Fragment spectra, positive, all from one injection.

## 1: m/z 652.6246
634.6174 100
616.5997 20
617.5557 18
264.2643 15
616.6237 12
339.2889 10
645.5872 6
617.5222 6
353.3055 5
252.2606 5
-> Likely formula C41H81NO4 ([M+H]+, ion C41H82NO4+). This scan alone may not settle the call. Estimated probability 0.77. Eluted at 8.5 min.
Fragment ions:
m/z 339.2889 C21H39O3+
m/z 353.3055 C22H41O3+
m/z 634.6174 C41H80NO3+ (H2O lost)

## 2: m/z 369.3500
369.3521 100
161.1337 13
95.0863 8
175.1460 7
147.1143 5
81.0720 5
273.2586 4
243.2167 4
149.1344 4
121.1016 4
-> The ion is C27H45+. Possibly formed in the source. Eluted at 8.6 min.

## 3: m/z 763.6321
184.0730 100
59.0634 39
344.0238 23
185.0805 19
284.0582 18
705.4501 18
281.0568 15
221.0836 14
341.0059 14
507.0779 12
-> Tentatively the lipid PC O-34:1 (C42H84NO7P, [M+NH4]+). Eluted at 8.6 min.

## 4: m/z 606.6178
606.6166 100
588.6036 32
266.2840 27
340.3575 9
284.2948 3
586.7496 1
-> The ion is C40H80NO2+. Class: Sphingolipids. Estimated probability 1.00. Eluted at 8.7 min.
Possible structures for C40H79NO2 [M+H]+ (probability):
N-[(E,2S,3R)-3-hydroxyoctadec-4-en-2-yl]docosanamide, CCCCCCCCCCCCCC=CC(O)C(C)NC(=O)CCCCCCCCCCCCCCCCCCCCC, p=43%
CCCCCCCCCCCCCC=CC(O)CCNC(=O)CCCCCCCCCCCCCCCCCCCCC (in silico), p=3%
CCCCCCCCCCCCCC=CCC(CO)NC(=O)CCCCCCCCCCCCCCCCCCCCC (in silico), p=3%
other, p=51%
Fragment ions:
m/z 266.2840 C18H36N+
m/z 284.2948 C18H38NO+
m/z 340.3575 C22H46NO+
m/z 606.6166 precursor

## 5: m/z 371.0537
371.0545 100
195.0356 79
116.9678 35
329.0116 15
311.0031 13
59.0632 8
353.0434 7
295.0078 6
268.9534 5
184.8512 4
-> Reads as metal adduct ion. Estimated probability 0.78. Eluted at 8.7 min.

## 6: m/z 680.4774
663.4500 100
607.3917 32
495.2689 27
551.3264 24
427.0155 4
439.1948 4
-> Best ion formula, uncertain: C42H67NO4P+. This spectrum alone may not be enough to confirm it. Eluted at 8.7 min.

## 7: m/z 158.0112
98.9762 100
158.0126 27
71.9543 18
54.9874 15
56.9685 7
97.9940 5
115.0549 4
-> Reads as inorganic or metal-containing ion. Estimated probability 0.80. Eluted at 8.7 min.

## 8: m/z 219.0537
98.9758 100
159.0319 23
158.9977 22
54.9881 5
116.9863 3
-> Reads as metal adduct ion. Estimated probability 0.60. Eluted at 8.7 min.

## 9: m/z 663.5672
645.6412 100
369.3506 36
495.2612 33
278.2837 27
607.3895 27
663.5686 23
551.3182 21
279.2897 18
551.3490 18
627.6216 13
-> The ion is C45H75O3+. This scan alone may not settle the call. Some main peaks are unassigned, so the spectrum may be mixed. Eluted at 8.6 min.

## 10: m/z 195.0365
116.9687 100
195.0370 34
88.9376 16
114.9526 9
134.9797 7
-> Reads as inorganic or metal-containing ion. Estimated probability 0.80. Eluted at 8.6 min.

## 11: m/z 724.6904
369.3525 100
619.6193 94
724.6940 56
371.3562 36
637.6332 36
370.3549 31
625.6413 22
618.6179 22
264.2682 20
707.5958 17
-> The ion is C49H90NO2+. This scan alone may not settle the call. Estimated probability 0.91. Eluted at 8.8 min.
Fragment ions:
m/z 264.2682 C18H34N+
m/z 369.3525 C27H45+
m/z 371.3562 C26H45N+•
m/z 618.6179 C41H80NO2+
m/z 619.6193 C45H79+
m/z 637.6332 C45H81O+ (C4H9NO lost)
m/z 724.6940 precursor

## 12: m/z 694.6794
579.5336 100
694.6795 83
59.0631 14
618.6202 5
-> Reads as inorganic or metal-containing ion. Estimated probability 0.80. Eluted at 8.7 min.

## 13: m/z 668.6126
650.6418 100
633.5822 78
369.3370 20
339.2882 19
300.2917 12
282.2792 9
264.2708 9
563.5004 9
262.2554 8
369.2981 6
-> The ion is C41H82NO5+. Class: Glycerolipids. Estimated probability 0.98. Eluted at 8.7 min.
Fragment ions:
m/z 264.2708 C18H34N+
m/z 282.2792 C18H36NO+
m/z 300.2917 C18H38NO2+
m/z 339.2882 C21H39O3+
m/z 369.3370 C23H45O3+
m/z 633.5822 C41H77O4+ (H2O + NH3 lost)

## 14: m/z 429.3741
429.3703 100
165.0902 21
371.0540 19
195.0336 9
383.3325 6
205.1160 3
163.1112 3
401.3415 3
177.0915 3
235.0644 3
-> Likely formula C29H48O2 ([M+H]+, ion C29H49O2+). Eluted at 8.6 min.

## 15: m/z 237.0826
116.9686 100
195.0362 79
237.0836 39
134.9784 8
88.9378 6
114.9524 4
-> Likely calcium adduct ion: CaC8H21O3S+. Estimated probability 0.93. Eluted at 8.7 min.

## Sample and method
Sample origin: Homo sapiens
This injection: clinical group: bipolar disorder (type I); material: fasted plasma; method: positive mode QTOF
Data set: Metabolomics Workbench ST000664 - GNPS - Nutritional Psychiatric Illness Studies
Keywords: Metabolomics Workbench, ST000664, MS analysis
